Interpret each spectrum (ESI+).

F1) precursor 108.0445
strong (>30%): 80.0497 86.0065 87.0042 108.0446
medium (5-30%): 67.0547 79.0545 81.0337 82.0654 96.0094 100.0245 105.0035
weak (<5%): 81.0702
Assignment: Composition C6H6NO+; not identified further. Possibly formed in the source. Retention time: 104 s.

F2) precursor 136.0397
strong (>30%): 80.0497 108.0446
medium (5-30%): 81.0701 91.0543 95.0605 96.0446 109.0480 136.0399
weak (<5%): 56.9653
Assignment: Best ion formula, uncertain: C7H6NO2+. Possibly formed in the source. Retention time: 112 s.
Peaks: 136.0399 = C7H6NO2+ (precursor); 108.0446 = C6H6NO+ (loss of CO); 80.0497 = C5H6N+ (loss of C2O2)

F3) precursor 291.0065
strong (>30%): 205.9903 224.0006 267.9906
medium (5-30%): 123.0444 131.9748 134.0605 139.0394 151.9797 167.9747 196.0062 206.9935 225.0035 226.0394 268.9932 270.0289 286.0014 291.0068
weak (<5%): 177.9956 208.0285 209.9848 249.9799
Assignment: No confident formula. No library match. Retention time: 112 s.

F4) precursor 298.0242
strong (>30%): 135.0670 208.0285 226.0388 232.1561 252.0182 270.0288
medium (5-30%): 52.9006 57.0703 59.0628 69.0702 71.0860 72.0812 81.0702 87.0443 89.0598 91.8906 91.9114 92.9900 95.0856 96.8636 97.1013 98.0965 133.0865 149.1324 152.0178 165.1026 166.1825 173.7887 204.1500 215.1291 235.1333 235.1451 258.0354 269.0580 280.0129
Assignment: Mass differences fit H2O to 280.0129, CO to 270.0288, CH2O2 to 252.0182. Small ions: 135.0670 C6H7N4+, 97.1013 C7H13+, 95.0856 C7H11+, 89.0598 C4H9O2+, 87.0443 C4H7O2+, 81.0702 C6H9+, 72.0812 C4H10N+, 71.0860 C5H11+, 69.0702 C5H9+, 57.0703 C4H9+. Commonly read as 89.0598 (polyethylene glycol unit), though other structures fit. No confident formula. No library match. Retention time: 116 s.

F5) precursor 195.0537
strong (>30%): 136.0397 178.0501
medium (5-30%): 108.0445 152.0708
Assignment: No confident formula. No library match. Retention time: 117 s.

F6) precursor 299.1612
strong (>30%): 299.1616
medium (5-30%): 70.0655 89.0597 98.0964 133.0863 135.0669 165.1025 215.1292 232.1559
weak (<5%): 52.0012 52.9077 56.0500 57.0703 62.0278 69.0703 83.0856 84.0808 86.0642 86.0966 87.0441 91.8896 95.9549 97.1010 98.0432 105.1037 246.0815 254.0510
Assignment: Small ions: 165.1025 C9H13N2O+, 135.0669 C6H7N4+, 133.0863 C6H13O3+, 98.0964 C6H12N+, 97.1010 C7H13+, 89.0597 C4H9O2+, 87.0441 C4H7O2+, 86.0966 C5H12N+, 84.0808 C5H10N+, 83.0856 C6H11+, 70.0655 C4H8N+, 69.0703 C5H9+, 57.0703 C4H9+, 56.0500 C3H6N+. Commonly read as 133.0863 (polyethylene glycol unit), 89.0597 (polyethylene glycol unit), 86.0966 (leucine or isoleucine immonium), though other structures fit. No confident formula. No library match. Retention time: 118 s.

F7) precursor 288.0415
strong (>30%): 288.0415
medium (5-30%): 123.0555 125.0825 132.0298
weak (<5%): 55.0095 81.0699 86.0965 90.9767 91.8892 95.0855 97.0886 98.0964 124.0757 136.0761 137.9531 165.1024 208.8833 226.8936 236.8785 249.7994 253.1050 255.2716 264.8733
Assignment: Composition C11H11N3NaO3S+; not identified further. Another ion of the same compound would help confirm this. Retention time: 122 s.

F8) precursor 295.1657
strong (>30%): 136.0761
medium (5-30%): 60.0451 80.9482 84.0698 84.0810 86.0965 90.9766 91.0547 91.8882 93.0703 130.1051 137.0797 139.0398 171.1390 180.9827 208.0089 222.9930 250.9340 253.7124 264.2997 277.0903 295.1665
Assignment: Tentatively H-Tyr-Leu-OH, CC(C)CC(NC(=O)C(N)Cc1ccc(O)cc1)C(=O)O or a related isomer (C15H22N2O4, [M+H]+). Likely class: Carboxylic acids and derivatives. Retention time: 124 s.
Peaks: 295.1665 = C15H23N2O4+ (precursor); 171.1390 = C10H19O2+; 139.0398 = C7H7O3+; 136.0761 = C8H10NO+; 93.0703 = C7H9+; 91.0547 = C7H7+; 86.0965 = C5H12N+; 84.0810 = C5H10N+; 60.0451 = C2H6NO+

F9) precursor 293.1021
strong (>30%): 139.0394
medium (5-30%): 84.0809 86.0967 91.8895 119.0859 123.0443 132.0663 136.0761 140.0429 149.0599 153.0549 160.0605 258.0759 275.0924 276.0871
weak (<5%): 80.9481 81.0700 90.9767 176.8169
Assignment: Mass differences fit H2O to 275.0924. Small ions: 160.0605 C6H10NO4+, 153.0549 C8H9O3+, 139.0394 C7H7O3+, 136.0761 C8H10NO+, 123.0443 C7H7O2+, 119.0859 C9H11+, 86.0967 C5H12N+, 84.0809 C5H10N+. Commonly read as 136.0761 (tyrosine immonium), though other structures fit. No confident formula. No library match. Retention time: 125 s.

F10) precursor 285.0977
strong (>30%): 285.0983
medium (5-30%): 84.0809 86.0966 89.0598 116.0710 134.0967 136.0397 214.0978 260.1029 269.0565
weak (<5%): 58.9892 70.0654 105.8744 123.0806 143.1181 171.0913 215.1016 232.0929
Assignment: Small ions: 134.0967 C9H12N+, 123.0806 C8H11O+, 116.0710 C5H10NO2+, 89.0598 C4H9O2+, 84.0809 C5H10N+, 70.0654 C4H8N+. Commonly read as 89.0598 (polyethylene glycol unit), 84.0809 (lysine or pipecolate immonium), 70.0654 (proline immonium), though other structures fit. No confident formula. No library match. Retention time: 125 s.

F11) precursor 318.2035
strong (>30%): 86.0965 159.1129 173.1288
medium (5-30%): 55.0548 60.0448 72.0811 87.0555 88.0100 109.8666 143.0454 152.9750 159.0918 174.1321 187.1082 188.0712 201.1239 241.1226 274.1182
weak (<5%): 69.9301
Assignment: Tentatively Ser-Val-Leu, CC(C)CC(NC(=O)C(NC(=O)C(N)CO)C(C)C)C(=O)O or a related isomer (C14H27N3O5, [M+H]+). Likely class: Carboxylic acids and derivatives. Retention time: 127 s.
Peaks: 201.1239 = C9H17N2O3+; 187.1082 = C8H15N2O3+; 173.1288 = C8H17N2O2+; 159.1129 = C7H15N2O2+; 159.0918 = C10H11N2+; 143.0454 = C5H7N2O3+; 87.0555 = C3H7N2O+; 86.0965 = C5H12N+; 72.0811 = C4H10N+; 60.0448 = C2H6NO+; 55.0548 = C4H7+
Ranked candidates for C14H27N3O5 [M+H]+: Ser-Val-Ile, CCC(C)C(NC(=O)C(NC(=O)C(N)CO)C(C)C)C(=O)O 20%; Ser-Val-Leu, CC(C)CC(NC(=O)C(NC(=O)C(N)CO)C(C)C)C(=O)O 15%; Ser-Leu-Val, CC(C)CC(NC(=O)C(N)CO)C(=O)NC(C(=O)O)C(C)C 7%; something else 58%

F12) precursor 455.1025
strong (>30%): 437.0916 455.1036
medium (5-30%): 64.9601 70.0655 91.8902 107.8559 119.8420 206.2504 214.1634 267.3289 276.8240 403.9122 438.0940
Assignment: Mass differences fit H2O to 437.0916. Small ions: 70.0655 C4H8N+. Commonly read as 70.0655 (proline immonium), though other structures fit. Formula candidates: C21H19N4O6S+ (score 0.45, explains 33%). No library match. Retention time: 128 s.

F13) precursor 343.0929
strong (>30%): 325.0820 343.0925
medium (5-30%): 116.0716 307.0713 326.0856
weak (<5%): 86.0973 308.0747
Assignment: Ion C17H15N2O6+, likely [M+H]+ of C17H14N2O6; structure open. Retention time: 128 s.
Peaks: 343.0925 = C17H15N2O6+ (precursor); 325.0820 = C17H13N2O5+ (loss of H2O); 307.0713 = C17H11N2O4+ (loss of 2 H2O)

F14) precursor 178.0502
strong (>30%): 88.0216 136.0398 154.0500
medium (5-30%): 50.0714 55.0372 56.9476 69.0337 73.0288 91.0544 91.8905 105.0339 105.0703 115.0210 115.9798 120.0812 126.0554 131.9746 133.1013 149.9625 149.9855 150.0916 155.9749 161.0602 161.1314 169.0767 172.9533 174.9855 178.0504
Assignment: Best ion formula, uncertain: C9H8NO3+. Retention time: 133 s.

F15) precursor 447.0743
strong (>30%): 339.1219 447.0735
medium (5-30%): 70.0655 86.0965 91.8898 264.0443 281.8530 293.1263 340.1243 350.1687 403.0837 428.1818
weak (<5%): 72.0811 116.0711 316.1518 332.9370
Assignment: Ion C20H16N4NaO5S+, likely [M+Na]+ of C20H16N4O5S; structure open. Another ion of the same compound would help confirm this. Retention time: 134 s.
Peaks: 447.0735 = C20H16N4NaO5S+ (precursor); 403.0837 = C19H16N4NaO3S+ (loss of CO2); 339.1219 = C19H16N4NaO+; 70.0655 = C4H8N+

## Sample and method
Sample origin: Homo sapiens
Acquired on: Q Exactive
Preparation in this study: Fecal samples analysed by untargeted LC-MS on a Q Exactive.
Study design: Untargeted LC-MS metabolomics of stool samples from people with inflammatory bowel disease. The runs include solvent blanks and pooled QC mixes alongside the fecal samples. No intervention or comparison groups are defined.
Clinical group: inflammatory bowel disease
Material: feces
Study: IBD Stool Samples Metabolomics
Tags: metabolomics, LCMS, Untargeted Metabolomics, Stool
